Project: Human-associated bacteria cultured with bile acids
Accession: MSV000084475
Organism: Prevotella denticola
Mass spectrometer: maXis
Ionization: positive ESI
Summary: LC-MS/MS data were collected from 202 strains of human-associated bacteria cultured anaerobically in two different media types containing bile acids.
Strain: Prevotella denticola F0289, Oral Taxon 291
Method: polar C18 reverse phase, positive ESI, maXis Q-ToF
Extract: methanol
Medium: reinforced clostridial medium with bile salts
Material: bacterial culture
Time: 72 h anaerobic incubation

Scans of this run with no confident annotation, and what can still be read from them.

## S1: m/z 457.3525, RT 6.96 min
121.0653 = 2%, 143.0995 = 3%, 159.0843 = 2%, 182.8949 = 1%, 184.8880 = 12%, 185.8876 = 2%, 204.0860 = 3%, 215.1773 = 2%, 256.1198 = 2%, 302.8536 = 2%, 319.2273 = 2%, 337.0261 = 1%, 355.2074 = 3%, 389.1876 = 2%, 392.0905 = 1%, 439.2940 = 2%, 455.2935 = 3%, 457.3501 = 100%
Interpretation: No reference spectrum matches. No formula scored well. Low-mass fragments fit 121.0653 C8H9O+.

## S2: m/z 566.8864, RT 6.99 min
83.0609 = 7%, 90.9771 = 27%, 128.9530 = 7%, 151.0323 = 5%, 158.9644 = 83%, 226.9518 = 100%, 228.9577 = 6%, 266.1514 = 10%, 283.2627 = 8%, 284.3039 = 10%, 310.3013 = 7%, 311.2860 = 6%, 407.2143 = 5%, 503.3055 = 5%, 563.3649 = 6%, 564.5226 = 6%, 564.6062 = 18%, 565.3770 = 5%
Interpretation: Reads as salt cluster ion (C8O8F12Na5+). This scan alone may not settle the call.

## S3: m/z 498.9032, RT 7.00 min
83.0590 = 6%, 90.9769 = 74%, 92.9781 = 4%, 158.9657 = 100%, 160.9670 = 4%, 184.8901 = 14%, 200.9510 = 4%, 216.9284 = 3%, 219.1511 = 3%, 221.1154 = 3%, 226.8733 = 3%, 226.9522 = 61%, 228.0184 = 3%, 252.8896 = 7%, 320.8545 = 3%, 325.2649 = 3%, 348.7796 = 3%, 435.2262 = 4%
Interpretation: Reads as salt cluster ion (C7H3O10F6Na6+).

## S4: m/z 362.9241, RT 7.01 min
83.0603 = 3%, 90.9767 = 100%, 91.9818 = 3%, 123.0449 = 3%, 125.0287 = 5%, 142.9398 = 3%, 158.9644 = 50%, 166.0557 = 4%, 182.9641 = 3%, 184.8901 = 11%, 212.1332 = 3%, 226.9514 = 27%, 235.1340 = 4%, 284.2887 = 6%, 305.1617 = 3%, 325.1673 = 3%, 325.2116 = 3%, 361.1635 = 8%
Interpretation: Likely inorganic or metal-containing ion.

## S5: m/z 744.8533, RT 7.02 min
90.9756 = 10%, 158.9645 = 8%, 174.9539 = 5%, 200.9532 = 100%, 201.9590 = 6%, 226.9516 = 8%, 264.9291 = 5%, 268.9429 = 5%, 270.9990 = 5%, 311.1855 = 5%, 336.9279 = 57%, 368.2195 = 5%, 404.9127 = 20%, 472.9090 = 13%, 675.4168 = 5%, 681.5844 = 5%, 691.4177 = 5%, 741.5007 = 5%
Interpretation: Reads as salt cluster ion (C8H13O22PNa11+).

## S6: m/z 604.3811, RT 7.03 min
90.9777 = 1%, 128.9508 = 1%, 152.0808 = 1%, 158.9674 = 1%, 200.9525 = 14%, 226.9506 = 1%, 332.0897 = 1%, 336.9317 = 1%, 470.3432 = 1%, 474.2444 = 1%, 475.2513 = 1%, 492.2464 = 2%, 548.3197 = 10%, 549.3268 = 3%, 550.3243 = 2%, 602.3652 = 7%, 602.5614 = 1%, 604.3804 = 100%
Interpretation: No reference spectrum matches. Ranked ion formulas (unconfirmed): C32H55NNaO8+ (score 0.10, explains 67%). Mass differences fit C4H8 to 548.3197.

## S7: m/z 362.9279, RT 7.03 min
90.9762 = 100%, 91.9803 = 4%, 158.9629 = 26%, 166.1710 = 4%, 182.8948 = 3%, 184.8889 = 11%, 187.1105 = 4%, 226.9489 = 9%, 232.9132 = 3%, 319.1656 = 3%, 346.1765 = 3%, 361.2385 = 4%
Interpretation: Likely inorganic or metal-containing ion.
